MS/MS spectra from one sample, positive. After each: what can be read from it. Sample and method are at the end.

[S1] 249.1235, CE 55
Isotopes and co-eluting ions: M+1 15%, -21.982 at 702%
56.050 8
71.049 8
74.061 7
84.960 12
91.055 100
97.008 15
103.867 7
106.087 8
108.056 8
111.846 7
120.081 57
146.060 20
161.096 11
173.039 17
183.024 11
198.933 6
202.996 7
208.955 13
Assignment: Tentative composition C13H17N2O3+. (p = 0.54). Retention 200 s.
Peaks: 161.096 = C11H13O+ loss of C2H4N2O2; 146.060 = C9H8NO+; 120.081 = C8H10N+; 106.087 = C4H12NO2+; 91.055 = C7H7+; 74.061 = C3H8NO+; 71.049 = C4H7O+; 56.050 = C3H6N+

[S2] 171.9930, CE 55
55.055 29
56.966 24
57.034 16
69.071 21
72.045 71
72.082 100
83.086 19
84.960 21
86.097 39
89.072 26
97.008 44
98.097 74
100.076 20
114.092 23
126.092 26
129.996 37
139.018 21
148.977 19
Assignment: No annotation. The spectrum may be mixed. Retention 144 s.

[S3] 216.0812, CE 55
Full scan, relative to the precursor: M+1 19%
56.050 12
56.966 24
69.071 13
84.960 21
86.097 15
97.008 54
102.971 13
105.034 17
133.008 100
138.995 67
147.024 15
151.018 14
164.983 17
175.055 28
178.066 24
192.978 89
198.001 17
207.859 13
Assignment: Likely calcium adduct ion: CaC10H14N3+. (p = 0.57). Retention 168 s.

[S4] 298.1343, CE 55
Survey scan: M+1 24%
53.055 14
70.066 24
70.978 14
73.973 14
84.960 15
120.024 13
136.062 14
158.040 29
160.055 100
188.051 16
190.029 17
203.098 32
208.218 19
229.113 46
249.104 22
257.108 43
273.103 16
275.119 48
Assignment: Fragments with one fitting formula: 136.062 C5H6N5+, 70.066 C4H8N+. Often a marker: 70.066 (proline immonium); isomers are possible. Retention 135 s.

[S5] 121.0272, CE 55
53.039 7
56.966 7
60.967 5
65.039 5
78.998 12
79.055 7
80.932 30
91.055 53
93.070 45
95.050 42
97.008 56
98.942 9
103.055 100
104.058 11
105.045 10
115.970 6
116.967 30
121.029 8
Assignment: Fragments with one fitting formula: 65.039 C5H5+. The spectrum may be mixed. Retention 160 s.

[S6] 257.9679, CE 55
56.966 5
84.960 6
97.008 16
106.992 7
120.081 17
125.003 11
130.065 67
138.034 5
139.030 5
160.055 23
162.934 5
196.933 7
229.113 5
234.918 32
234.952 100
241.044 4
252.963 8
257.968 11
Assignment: Unknown. The spectrum may be mixed. Retention 201 s.

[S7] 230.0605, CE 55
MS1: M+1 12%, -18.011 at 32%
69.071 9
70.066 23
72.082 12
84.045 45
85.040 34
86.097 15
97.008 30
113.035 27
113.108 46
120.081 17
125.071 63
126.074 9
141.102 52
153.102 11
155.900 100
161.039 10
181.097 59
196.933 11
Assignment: Fragments with one fitting formula: 125.071 C6H9N2O+, 113.035 C4H5N2O2+, 85.040 C3H5N2O+, 84.045 C4H6NO+, 72.082 C4H10N+, 70.066 C4H8N+, 69.071 C5H9+. Often a marker: 84.045 (glutamate or glutamine fragment), 70.066 (proline immonium); isomers are possible. Retention 165 s.

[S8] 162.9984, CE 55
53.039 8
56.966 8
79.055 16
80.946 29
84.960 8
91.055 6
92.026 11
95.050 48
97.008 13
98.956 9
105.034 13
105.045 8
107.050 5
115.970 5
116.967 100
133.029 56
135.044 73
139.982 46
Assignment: Unknown. The spectrum may be mixed. Retention 146 s.

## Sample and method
Source: Bacteroides fragilis
Acquired on: Thermo Q-Exactive HF
Preparation in this study: Microbial cells quenched; polyamines Fmoc-derivatized and run on C18 LC-HRMS (positive); polar extracts (MTBE/water) run on ZIC-pHILIC, Q-Exactive HF, 24 h 13C-inulin incubation.
Study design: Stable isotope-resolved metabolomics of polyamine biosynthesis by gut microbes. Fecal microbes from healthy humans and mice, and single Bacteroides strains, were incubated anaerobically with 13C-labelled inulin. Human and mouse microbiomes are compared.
Sample metadata: material: microbial cells; time: 24 h; strain: ATCC 25285; treatment: 13C-labelled inulin tracer; method: Fmoc-derivatization-LC-HRMS
Data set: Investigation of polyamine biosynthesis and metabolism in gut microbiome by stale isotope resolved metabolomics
